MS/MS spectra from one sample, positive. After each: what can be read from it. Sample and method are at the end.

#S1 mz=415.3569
strong (>30%): 151.075 [C9H11O2+]
medium (5-30%): 191.107 [C12H15O2+] 415.360 [C28H47O2+ precursor] 152.078 205.124
weak (<5%): 97.103 177.088 176.088 165.095 111.118 192.113 413.341 151.043 167.175 207.138 413.372 318.797 87.100
Best ion formula, uncertain: C28H47O2+. This scan alone may not settle the call. tR 628 s.
Chance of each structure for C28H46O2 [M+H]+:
- 0.14 CC(C)=CCCC(C)CCCC(C)CCCC1(C)CCc2cc(O)c(C)c(C)c2O1
- 0.08 CC(=CCCC(C)CCCC1(C)CCc2cc(O)c(C)c(C)c2O1)CCCC(C)C
- 0.06 CC(=CCCC(C)CCCC1(C)CCc2c(C)c(O)cc(C)c2O1)CCCC(C)C
- 0.06 CC(=CCCC1(C)CCc2cc(O)c(C)c(C)c2O1)CCCC(C)CCCC(C)C
- 0.04 CC(C)=CCCC(C)CCCC(C)CCCC1(C)CCc2c(C)c(O)cc(C)c2O1
- 0.62 other

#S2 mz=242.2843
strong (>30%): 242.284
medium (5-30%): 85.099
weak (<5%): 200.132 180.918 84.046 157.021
Composition C16H36N+; not identified further. tR 619 s.

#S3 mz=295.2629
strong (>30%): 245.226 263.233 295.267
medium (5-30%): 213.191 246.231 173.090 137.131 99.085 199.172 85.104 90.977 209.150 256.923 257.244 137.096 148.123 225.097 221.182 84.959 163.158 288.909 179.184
Composition C19H35O2+; not identified further. Much of the strong signal is not assigned to this ion. tR 668 s.

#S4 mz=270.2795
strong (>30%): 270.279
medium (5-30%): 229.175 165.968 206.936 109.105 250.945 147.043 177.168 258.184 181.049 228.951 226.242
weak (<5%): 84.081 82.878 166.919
Best ion formula, uncertain: C17H36NO+. This scan alone may not settle the call. tR 643 s.

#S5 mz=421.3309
strong (>30%): 389.303 [C25H41O3+ (CH4O lost)] 421.333 123.044 [C7H7O2+]
medium (5-30%): 390.308 419.329 361.308 [C24H41O2+ (C2H4O2 lost)] 403.353 376.292 391.305 392.357 343.160 400.814
weak (<5%): 182.087 340.323 403.313 85.101 [C6H13+] 389.207 147.114 179.177 124.048 277.293 155.007
Likely formula C26H44O4 ([M+H]+, ion C26H45O4+). tR 621 s.

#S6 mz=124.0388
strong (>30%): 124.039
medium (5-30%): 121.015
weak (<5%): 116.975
Best ion formula, uncertain: C6H6NO2+. This scan alone may not settle the call. tR 652 s.

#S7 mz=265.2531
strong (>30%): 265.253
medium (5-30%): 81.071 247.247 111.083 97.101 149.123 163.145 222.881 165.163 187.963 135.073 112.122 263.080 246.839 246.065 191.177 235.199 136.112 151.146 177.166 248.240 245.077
Likely formula C18H32O ([M+H]+, ion C18H33O+). tR 616 s.

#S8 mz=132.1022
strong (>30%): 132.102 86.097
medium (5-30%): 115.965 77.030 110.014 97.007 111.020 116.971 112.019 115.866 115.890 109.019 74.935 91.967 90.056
Likely formula C6H13NO2 ([M+H]+, ion C6H14NO2+). tR 655 s.

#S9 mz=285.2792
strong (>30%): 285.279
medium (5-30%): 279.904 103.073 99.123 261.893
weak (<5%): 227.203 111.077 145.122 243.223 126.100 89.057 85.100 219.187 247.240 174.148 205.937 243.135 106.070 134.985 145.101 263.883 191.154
Best ion formula, uncertain: C18H37O2+. tR 661 s.

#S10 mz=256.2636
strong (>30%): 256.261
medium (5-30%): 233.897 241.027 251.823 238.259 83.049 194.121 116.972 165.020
Best ion formula, uncertain: C16H34NO+. This scan alone may not settle the call. tR 625 s.

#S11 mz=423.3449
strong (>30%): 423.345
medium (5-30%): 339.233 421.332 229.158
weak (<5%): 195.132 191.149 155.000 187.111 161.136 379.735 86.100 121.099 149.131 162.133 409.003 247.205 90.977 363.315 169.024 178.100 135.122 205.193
Composition C24H48NaO4+; not identified further. This ion alone may not settle the call. tR 628 s.

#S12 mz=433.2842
strong (>30%): 433.285 [C28H37N2O2+ precursor]
medium (5-30%): 231.150 [C14H19N2O+] 216.137 [C14H18NO+] 375.205 [C24H27N2O2+ (C4H10 lost)] 151.077 188.107 [C12H14NO+] 169.026
weak (<5%): 416.252 417.252 [C27H33N2O2+ (CH4 lost)] 113.000 174.091 [C11H12NO+] 97.099 431.257 376.208 333.168 202.120 215.132 173.083 217.144 349.190 [C22H25N2O2+ (C6H12 lost)] 418.261 175.116
Best ion formula, uncertain: C28H37N2O2+. tR 639 s.
Chance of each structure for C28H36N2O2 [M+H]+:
- 0.31 CCOc1ccc2c(c1)C(C)=CC(C)(C)N2c1cc(OCC)cc2c1NC(C)(C)C=C2C
- 0.69 other

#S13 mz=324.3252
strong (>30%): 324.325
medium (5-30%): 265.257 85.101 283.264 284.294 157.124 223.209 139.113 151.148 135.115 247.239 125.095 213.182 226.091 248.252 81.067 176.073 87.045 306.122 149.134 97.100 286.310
Best ion formula, uncertain: C21H42NO+. This scan alone may not settle the call. tR 620 s.

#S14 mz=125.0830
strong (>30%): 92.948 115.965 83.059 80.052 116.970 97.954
Likely inorganic or metal-containing ion. This scan alone may not settle the call. tR 635 s.

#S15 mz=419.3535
strong (>30%): 177.091 [C11H13O2+] 403.358 137.060 [C8H9O2+] 417.333 123.044 [C7H7O2+] 401.341 [C27H45O2+ (H2O lost)]
medium (5-30%): 273.220 [C19H29O+] 191.107 [C12H15O2+] 255.208 171.119 404.361 111.116 [C8H15+] 274.224 161.132 [C12H17+] 109.065 [C7H9O+] 205.119 138.063 224.129 255.189 246.958 126.135 278.249
Best ion formula, uncertain: C27H47O3+. tR 613 s.

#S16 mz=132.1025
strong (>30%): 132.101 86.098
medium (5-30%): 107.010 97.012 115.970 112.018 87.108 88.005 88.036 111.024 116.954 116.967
Composition C6H14NO2+; not identified further. tR 623 s.

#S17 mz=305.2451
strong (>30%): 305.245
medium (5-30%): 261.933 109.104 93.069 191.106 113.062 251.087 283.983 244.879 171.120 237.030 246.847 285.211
Best ion formula, uncertain: C20H33O2+. This scan alone may not settle the call. tR 615 s.

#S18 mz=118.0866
strong (>30%): 118.086 [C5H12NO2+ precursor]
weak (<5%): 101.059 [C5H9O2+ (NH3 lost)] 94.943
Composition C5H12NO2+; not identified further. This scan alone may not settle the call. tR 653 s.

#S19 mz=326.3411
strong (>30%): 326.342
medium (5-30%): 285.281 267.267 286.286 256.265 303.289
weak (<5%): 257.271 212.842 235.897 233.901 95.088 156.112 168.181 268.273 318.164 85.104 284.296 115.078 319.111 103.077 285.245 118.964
Best ion formula, uncertain: C21H44NO+. tR 660 s.

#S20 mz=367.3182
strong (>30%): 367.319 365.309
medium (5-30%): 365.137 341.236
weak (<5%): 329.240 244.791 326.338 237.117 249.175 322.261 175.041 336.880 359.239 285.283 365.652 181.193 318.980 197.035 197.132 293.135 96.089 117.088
Best ion formula, uncertain: C21H44NaO3+. This scan alone may not settle the call. tR 662 s.

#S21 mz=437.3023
strong (>30%): 169.026 [C4H10O5P+] 112.999 [CH6O4P+]
medium (5-30%): 437.304 [C22H46O6P+ precursor] 435.288 187.036 [C4H12O6P+] 83.088 137.132 [C10H17+] 111.117 [C8H15+]
weak (<5%): 81.074 123.121 185.024 258.058 267.266 [C18H35O+] 97.100 221.196 153.057 197.133 323.301 307.302 120.957 228.182 85.105
Best ion formula, uncertain: C22H46O6P+. tR 622 s.
Chance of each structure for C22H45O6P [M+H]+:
- 0.18 2-[2-[(Z)-octadec-9-enoxy]ethoxy]ethyl dihydrogen phosphate, CCCCCCCCC=CCCCCCCCCOCCOCCOP(=O)(O)O
- 0.12 2-(2-octadec-1-enoxyethoxy)ethyl dihydrogen phosphate, CCCCCCCCCCCCCCCCC=COCCOCCOP(=O)(O)O
- 0.08 CCCCCCCCC=CCCCCCCCCOCC(COP(=O)(O)O)OC
- 0.07 CCCCCCCCC=CCCCCCCCCOC(C(CO)OC)P(=O)(O)O
- 0.55 other

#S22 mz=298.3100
strong (>30%): 256.262 [C16H34NO+ (C3H6 lost)]
medium (5-30%): 298.310 [C19H40NO+ precursor] 257.265
weak (<5%): 258.270 97.102 233.905 247.156
Likely formula C19H39NO ([M+H]+, ion C19H40NO+). This scan alone may not settle the call. tR 637 s.
Chance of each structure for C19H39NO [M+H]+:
- 0.16 Hexadecanoic acid propylamide, CCCCCCCCCCCCCCCC(=O)NCCC
- 0.84 other

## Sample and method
Species: Mus musculus
Mass spectrometer: maXis
Sample: material: cecum; treatment: Streptococcus with PIC
Title: CalTech murine model autism study
Tags: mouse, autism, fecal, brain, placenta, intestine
